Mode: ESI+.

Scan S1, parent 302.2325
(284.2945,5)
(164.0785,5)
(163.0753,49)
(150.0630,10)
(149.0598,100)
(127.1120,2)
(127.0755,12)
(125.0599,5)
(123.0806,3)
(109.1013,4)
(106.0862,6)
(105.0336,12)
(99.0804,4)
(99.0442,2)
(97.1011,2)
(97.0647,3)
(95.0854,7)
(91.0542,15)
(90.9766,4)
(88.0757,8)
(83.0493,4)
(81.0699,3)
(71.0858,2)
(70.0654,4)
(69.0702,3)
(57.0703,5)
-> Best ion formula, uncertain: C16H32NO4+. This spectrum alone may not be enough to confirm it. Estimated probability 0.66. It comes off at 4.7 min.
Fragment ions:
m/z 57.0703 C4H9+
m/z 91.0542 C7H7+
m/z 95.0854 C7H11+
m/z 99.0804 C6H11O+
m/z 105.0336 C7H5O+
m/z 109.1013 C8H13+
m/z 125.0599 C7H9O2+
m/z 127.0755 C7H11O2+
m/z 149.0598 C9H9O2+
m/z 163.0753 C10H11O2+

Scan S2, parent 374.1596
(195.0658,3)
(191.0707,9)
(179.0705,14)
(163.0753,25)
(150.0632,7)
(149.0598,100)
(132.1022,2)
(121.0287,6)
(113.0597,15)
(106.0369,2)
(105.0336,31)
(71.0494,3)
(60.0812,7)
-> Ion C20H24NO6+, likely [M+NH4]+ of C20H20O6; structure open. Estimated probability 0.87. It comes off at 5.0 min.
Fragment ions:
m/z 105.0336 C7H5O+
m/z 113.0597 C6H9O2+
m/z 121.0287 C7H5O2+
m/z 149.0598 C9H9O2+
m/z 163.0753 C10H11O2+
m/z 179.0705 C10H11O3+
m/z 191.0707 C11H11O3+

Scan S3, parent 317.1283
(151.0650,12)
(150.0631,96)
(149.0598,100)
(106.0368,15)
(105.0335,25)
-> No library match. Tentative formulas, best first: C12H21N4O4S+ 0.19. It comes off at 5.0 min.

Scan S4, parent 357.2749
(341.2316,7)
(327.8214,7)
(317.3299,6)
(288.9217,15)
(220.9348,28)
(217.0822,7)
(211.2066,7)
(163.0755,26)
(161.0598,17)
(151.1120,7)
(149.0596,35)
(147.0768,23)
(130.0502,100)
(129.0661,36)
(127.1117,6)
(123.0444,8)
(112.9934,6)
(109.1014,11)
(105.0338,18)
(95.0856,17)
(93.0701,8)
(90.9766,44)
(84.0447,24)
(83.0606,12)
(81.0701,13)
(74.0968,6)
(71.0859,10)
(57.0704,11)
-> [M+H]+ of C19H36N2O4; probably Gln-C14:0, CCCCCCCCCCCCCC(=O)NC(CCC(N)=O)C(=O)O or a near isomer. Estimated probability 0.75. It comes off at 5.1 min.
Fragment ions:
m/z 57.0704 C4H9+
m/z 71.0859 C5H11+
m/z 74.0968 C4H12N+
m/z 81.0701 C6H9+
m/z 83.0606 C4H7N2+
m/z 84.0447 C4H6NO+
m/z 93.0701 C7H9+
m/z 95.0856 C7H11+
m/z 105.0338 C7H5O+
m/z 109.1014 C8H13+
m/z 123.0444 C7H7O2+
m/z 127.1117 C8H15O+
m/z 129.0661 C5H9N2O2+
m/z 130.0502 C5H8NO3+
m/z 147.0768 C5H11N2O3+
m/z 149.0596 C9H9O2+
m/z 151.1120 C10H15O+
m/z 161.0598 C10H9O2+
m/z 163.0755 C10H11O2+
m/z 211.2066 C14H27O+
Possible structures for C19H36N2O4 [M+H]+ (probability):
Gln-C14:0, CCCCCCCCCCCCCC(=O)NC(CCC(N)=O)C(=O)O (0.75)
5-amino-5-oxo-4-(tetradecanoylamino)pentanoic acid, CCCCCCCCCCCCCC(=O)NC(CCC(=O)O)C(N)=O (0.03)
none of these (0.22)

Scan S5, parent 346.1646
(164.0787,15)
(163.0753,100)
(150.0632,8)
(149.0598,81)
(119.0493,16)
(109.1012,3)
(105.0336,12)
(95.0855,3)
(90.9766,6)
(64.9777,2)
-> Tentatively 2-(2-benzoyloxyethoxy)ethyl 4-methylbenzoate, Cc1ccc(C(=O)OCCOCCOC(=O)c2ccccc2)cc1 or a related isomer (C19H20O5, [M+NH4]+). Estimated probability 0.51. It comes off at 5.2 min.
Fragment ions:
m/z 105.0336 C7H5O+
m/z 119.0493 C8H7O+
m/z 149.0598 C9H9O2+
m/z 163.0753 C10H11O2+
Possible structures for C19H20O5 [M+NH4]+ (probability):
2-(2-benzoyloxyethoxy)ethyl 4-methylbenzoate, Cc1ccc(C(=O)OCCOCCOC(=O)c2ccccc2)cc1 (0.39)
Cc1cccc(C(=O)OCCOCCOC(=O)c2ccccc2)c1 (in silico) (0.04)
none of these (0.57)

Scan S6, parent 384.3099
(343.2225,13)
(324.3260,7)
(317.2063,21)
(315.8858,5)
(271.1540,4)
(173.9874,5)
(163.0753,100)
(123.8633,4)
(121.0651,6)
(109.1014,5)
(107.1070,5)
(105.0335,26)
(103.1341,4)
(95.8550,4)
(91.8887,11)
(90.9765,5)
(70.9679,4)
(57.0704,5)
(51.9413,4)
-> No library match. Tentative formulas, best first: C22H42NO4+ 0.56. The first would be C22H41NO4 as [M+H]+. If C22H42NO4+: main product ions: 163.0753 C10H11O2+, 121.0651 C8H9O+, 109.1014 C8H13+, 105.0335 C7H5O+, 57.0704 C4H9+. It comes off at 5.5 min.

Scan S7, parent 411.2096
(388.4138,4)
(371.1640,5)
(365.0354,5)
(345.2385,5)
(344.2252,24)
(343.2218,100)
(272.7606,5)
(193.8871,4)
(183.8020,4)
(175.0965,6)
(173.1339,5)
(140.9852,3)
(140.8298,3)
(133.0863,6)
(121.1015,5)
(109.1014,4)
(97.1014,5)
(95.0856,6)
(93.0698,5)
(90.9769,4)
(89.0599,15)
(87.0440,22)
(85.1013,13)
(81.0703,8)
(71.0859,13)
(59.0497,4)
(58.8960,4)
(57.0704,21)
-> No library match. Tentative formulas, best first: C24H31N2O2S+ 0.37. Small ions: 133.0863 C6H13O3+, 121.1015 C9H13+, 97.1014 C7H13+, 95.0856 C7H11+, 89.0599 C4H9O2+, 87.0440 C4H7O2+, 85.1013 C6H13+, 81.0703 C6H9+, 71.0859 C5H11+, 57.0704 C4H9+. Possible markers: 89.0599 (polyethylene glycol unit). It comes off at 5.7 min.

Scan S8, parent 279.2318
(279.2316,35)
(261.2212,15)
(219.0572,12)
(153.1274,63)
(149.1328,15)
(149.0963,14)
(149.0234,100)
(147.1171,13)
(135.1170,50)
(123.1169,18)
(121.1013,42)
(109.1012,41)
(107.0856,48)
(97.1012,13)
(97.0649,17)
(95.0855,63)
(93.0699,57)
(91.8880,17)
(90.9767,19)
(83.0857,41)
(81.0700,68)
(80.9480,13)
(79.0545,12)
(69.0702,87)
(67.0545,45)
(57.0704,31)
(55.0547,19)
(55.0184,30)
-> Composition C18H31O2+; not identified further. Estimated probability 1.00. It comes off at 5.9 min.
Fragment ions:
m/z 55.0184 C3H3O+
m/z 55.0547 C4H7+
m/z 57.0704 C4H9+
m/z 67.0545 C5H7+
m/z 69.0702 C5H9+
m/z 79.0545 C6H7+
m/z 81.0700 C6H9+
m/z 83.0857 C6H11+
m/z 93.0699 C7H9+
m/z 95.0855 C7H11+
m/z 97.0649 C6H9O+
m/z 97.1012 C7H13+
m/z 107.0856 C8H11+
m/z 109.1012 C8H13+
m/z 121.1013 C9H13+
m/z 123.1169 C9H15+
m/z 135.1170 C10H15+
m/z 147.1171 C11H15+
m/z 149.0963 C10H13O+
m/z 149.1328 C11H17+
m/z 153.1274 C10H17O+
m/z 261.2212 C18H29O+
m/z 279.2316 C18H31O2+ precursor

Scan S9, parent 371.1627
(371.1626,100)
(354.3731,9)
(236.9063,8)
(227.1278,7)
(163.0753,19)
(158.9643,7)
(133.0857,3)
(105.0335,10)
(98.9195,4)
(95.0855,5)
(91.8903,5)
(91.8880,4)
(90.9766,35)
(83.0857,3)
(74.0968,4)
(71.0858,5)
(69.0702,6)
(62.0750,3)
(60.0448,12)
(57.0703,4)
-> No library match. Formula: undetermined. Small ions: 133.0857 C6H13O3+, 95.0855 C7H11+, 83.0857 C6H11+, 74.0968 C4H12N+, 71.0858 C5H11+, 69.0702 C5H9+, 60.0448 C2H6NO+, 57.0703 C4H9+. It comes off at 6.0 min.

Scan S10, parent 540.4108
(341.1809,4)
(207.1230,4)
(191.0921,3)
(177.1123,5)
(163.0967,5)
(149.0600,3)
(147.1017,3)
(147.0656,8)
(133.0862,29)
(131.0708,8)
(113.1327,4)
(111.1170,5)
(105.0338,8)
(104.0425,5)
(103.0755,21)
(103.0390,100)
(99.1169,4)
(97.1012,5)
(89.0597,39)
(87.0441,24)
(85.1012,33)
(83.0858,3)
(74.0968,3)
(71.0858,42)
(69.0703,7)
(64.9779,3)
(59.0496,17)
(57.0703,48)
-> Tentatively CCCCCCCCCCCCCOCCOCCOCCOCCOCCOCCOCC(=O)O or a related isomer (C27H54O9, [M+NH4]+). Class: Carboxylic acids and derivatives. Estimated probability 0.67. It comes off at 6.0 min.
Fragment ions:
m/z 57.0703 C4H9+
m/z 59.0496 C3H7O+
m/z 69.0703 C5H9+
m/z 71.0858 C5H11+
m/z 85.1012 C6H13+
m/z 87.0441 C4H7O2+
m/z 89.0597 C4H9O2+
m/z 97.1012 C7H13+
m/z 103.0390 C4H7O3+
m/z 103.0755 C5H11O2+
m/z 105.0338 C7H5O+
m/z 111.1170 C8H15+
m/z 131.0708 C6H11O3+
m/z 133.0862 C6H13O3+
m/z 147.0656 C6H11O4+
m/z 163.0967 C7H15O4+
m/z 177.1123 C8H17O4+
m/z 341.1809 C14H29O9+
Possible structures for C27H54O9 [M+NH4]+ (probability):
CCCCCCCCCCCCCOCCOCCOCCOCCOCCOCCOCC(=O)O (0.67)
none of these (0.33)

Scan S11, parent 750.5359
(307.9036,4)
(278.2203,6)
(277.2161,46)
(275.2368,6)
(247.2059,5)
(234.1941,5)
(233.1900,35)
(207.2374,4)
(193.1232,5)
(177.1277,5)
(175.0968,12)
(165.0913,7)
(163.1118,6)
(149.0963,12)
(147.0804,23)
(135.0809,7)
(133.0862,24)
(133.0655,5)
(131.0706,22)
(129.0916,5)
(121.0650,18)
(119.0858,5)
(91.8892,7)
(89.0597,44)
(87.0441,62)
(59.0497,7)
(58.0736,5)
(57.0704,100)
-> Ion C39H76NO12+, likely [M+NH4]+ of C39H72O12; structure open. A better scan would help confirm this. Estimated probability 0.83. It comes off at 6.0 min.
Fragment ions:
m/z 57.0704 C4H9+
m/z 59.0497 C3H7O+
m/z 87.0441 C4H7O2+
m/z 89.0597 C4H9O2+
m/z 119.0858 C9H11+
m/z 121.0650 C8H9O+
m/z 129.0916 C7H13O2+
m/z 131.0706 C6H11O3+
m/z 133.0655 C9H9O+
m/z 133.0862 C6H13O3+
m/z 135.0809 C9H11O+
m/z 147.0804 C10H11O+
m/z 149.0963 C10H13O+
m/z 163.1118 C11H15O+
m/z 165.0913 C10H13O2+
m/z 175.0968 C8H15O4+
m/z 177.1277 C12H17O+
m/z 193.1232 C12H17O2+
m/z 233.1900 C16H25O+
m/z 247.2059 C17H27O+
m/z 275.2368 C19H31O+
m/z 277.2161 C18H29O2+

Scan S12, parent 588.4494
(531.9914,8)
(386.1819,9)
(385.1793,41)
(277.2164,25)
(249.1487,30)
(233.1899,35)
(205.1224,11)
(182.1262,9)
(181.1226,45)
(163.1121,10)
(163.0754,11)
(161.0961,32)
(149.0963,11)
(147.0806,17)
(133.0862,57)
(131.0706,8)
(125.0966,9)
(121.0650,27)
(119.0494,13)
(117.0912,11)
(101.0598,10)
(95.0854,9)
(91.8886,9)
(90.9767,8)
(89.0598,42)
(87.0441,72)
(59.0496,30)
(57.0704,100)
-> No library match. Formula: undetermined. Small ions: 163.1121 C11H15O+, 149.0963 C10H13O+, 133.0862 C6H13O3+, 131.0706 C6H11O3+, 125.0966 C8H13O+, 121.0650 C8H9O+, 117.0912 C6H13O2+, 101.0598 C5H9O2+, 95.0854 C7H11+, 89.0598 C4H9O2+, 87.0441 C4H7O2+, 59.0496 C3H7O+, 57.0704 C4H9+. Possible markers: 133.0862 (polyethylene glycol unit), 89.0598 (polyethylene glycol unit). It comes off at 6.4 min.

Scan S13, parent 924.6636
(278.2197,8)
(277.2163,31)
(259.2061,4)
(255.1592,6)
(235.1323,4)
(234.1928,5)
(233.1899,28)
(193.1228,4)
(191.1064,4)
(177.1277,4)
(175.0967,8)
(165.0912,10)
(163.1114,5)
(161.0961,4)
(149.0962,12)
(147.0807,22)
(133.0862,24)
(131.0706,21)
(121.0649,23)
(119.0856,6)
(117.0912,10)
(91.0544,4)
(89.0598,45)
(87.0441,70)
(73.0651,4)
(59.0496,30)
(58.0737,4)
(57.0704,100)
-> Best ion formula, uncertain: C48H94NO15+. Estimated probability 0.51. It comes off at 6.5 min.
Fragment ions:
m/z 57.0704 C4H9+
m/z 59.0496 C3H7O+
m/z 87.0441 C4H7O2+
m/z 89.0598 C4H9O2+
m/z 91.0544 C7H7+
m/z 117.0912 C6H13O2+
m/z 119.0856 C9H11+
m/z 121.0649 C8H9O+
m/z 131.0706 C6H11O3+
m/z 133.0862 C6H13O3+
m/z 147.0807 C10H11O+
m/z 149.0962 C10H13O+
m/z 163.1114 C11H15O+
m/z 165.0912 C10H13O2+
m/z 175.0967 C8H15O4+
m/z 177.1277 C12H17O+
m/z 233.1899 C16H25O+
m/z 255.1592 C14H23O4+
m/z 259.2061 C18H27O+
m/z 277.2163 C18H29O2+

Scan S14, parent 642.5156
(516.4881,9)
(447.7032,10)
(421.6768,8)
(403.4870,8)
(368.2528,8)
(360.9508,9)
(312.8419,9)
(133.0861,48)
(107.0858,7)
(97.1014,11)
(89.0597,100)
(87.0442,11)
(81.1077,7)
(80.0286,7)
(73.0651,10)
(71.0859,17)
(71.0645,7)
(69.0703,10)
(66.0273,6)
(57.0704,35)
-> Tentatively CCCCCCCCCCCCCCCOCCOCCOCCOCCOCCOCCOCCOCCOCCO or a related isomer (C33H68O10, [M+NH4]+). Class: Organooxygen compounds. Estimated probability 0.53. It comes off at 6.9 min.
Fragment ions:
m/z 57.0704 C4H9+
m/z 69.0703 C5H9+
m/z 71.0859 C5H11+
m/z 73.0651 C4H9O+
m/z 87.0442 C4H7O2+
m/z 89.0597 C4H9O2+
m/z 97.1014 C7H13+
m/z 107.0858 C8H11+
m/z 133.0861 C6H13O3+
Possible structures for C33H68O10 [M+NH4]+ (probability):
CCCCCCCCCCCCCCCOCCOCCOCCOCCOCCOCCOCCOCCOCCO (0.53)
none of these (0.47)

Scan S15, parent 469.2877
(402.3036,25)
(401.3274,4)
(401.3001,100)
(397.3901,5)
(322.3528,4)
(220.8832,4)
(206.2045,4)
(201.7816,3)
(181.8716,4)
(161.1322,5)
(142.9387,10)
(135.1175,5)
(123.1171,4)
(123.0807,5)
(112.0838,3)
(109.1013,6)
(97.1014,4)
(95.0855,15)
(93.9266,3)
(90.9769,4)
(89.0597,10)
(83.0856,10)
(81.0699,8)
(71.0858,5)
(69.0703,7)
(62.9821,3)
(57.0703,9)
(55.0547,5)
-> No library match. Formula: undetermined. Small ions: 161.1322 C12H17+, 123.0807 C8H11O+, 109.1013 C8H13+, 95.0855 C7H11+, 89.0597 C4H9O2+, 83.0856 C6H11+, 81.0699 C6H9+, 71.0858 C5H11+, 69.0703 C5H9+, 57.0703 C4H9+. It comes off at 6.9 min.

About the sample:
Species: Homo sapiens
Mass spectrometer: Q Exactive
Preparation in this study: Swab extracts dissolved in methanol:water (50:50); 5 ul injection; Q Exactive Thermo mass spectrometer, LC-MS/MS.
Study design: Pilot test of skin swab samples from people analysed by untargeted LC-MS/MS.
Sample: extract: methanol:water (50:50); method: Q Exactive, LC-MS/MS; material: skin swab
Title: CMI Loreal pilot swab samples test
